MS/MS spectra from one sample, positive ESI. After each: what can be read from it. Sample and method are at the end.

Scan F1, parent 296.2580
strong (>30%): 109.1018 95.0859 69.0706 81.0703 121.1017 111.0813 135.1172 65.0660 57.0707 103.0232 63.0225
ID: Tentative composition C18H34NO2+. RT 7.1 min. Energy setting: 35.
Fragment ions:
m/z 57.0707 C4H9+
m/z 63.0225 C5H3+
m/z 69.0706 C5H9+
m/z 81.0703 C6H9+
m/z 95.0859 C7H11+
m/z 109.1018 C8H13+
m/z 111.0813 C7H11O+
m/z 121.1017 C9H13+
m/z 135.1172 C10H15+

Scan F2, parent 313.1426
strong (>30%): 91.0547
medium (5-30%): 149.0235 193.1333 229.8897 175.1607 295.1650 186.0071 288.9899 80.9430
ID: Tentatively Benzyl butyl phthalate, CCCCOC(=O)c1ccccc1C(=O)OCc1ccccc1 or a related isomer (C19H20O4, [M+H]+). The call may need more than this one scan. RT 7.2 min. Energy setting: 35.
Fragment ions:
m/z 91.0547 C7H7+
m/z 149.0235 C8H5O3+
Possible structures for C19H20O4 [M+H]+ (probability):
Benzyl butyl phthalate, CCCCOC(=O)c1ccccc1C(=O)OCc1ccccc1, p=50%
something else, p=50%

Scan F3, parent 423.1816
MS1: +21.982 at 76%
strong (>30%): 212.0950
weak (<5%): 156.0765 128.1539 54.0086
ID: Tentative composition C14H35N2O8S2+. This ion alone may not settle the call. RT 7.2 min. Energy setting: 35.

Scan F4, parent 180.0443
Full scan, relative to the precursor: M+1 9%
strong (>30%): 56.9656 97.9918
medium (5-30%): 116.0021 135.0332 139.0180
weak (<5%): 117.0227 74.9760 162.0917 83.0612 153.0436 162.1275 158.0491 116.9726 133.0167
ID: Likely calcium adduct ion: CaC6H10N3O+. RT 7.9 min. Energy setting: 35.

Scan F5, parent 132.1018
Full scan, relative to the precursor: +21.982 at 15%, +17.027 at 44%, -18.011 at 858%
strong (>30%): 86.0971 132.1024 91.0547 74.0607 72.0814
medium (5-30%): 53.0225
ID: C6H14NO2+; most likely C6H13NO2 as [M+H]+. No structure assigned. Likely class: Carboxylic acids and derivatives. RT 6.8 min. Energy setting: 35.
Fragment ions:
m/z 72.0814 C4H10N+
m/z 74.0607 C3H8NO+
m/z 86.0971 C5H12N+
m/z 132.1024 C6H14NO2+ (precursor)
Possible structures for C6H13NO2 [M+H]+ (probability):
Leucine, CC(C)CC(N)C(=O)O, p=26%
Norleucine, CCCCC(N)C(=O)O, p=3%
Isoleucine, CCC(C)C(N)C(=O)O, p=3%
something else, p=68%

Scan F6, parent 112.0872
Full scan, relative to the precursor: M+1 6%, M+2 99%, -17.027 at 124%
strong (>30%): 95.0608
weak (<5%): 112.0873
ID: Tentative composition C5H10N3+. This ion alone may not settle the call. RT 7.4 min. Energy setting: 35.
Fragment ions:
m/z 95.0608 C5H7N2+
m/z 112.0873 C5H10N3+ (precursor)

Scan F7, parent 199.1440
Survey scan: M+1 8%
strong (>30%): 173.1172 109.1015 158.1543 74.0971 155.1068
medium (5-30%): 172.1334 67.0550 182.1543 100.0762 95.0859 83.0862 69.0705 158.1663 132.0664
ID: The ion is C10H19N2O2+. RT 8.0 min. Energy setting: 35.
Fragment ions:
m/z 67.0550 C5H7+
m/z 69.0705 C5H9+
m/z 74.0971 C4H12N+
m/z 83.0862 C6H11+
m/z 95.0859 C7H11+
m/z 100.0762 C5H10NO+
m/z 109.1015 C8H13+
m/z 155.1068 C9H15O2+
m/z 172.1334 C9H18NO2+

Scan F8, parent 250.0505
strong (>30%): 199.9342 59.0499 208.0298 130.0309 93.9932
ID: Tentative composition C7H17KNO4S+. This ion alone may not settle the call. Much of the strong signal is not assigned to this ion. RT 7.9 min. Energy setting: 35.

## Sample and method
Run details: blank injection
MassIVE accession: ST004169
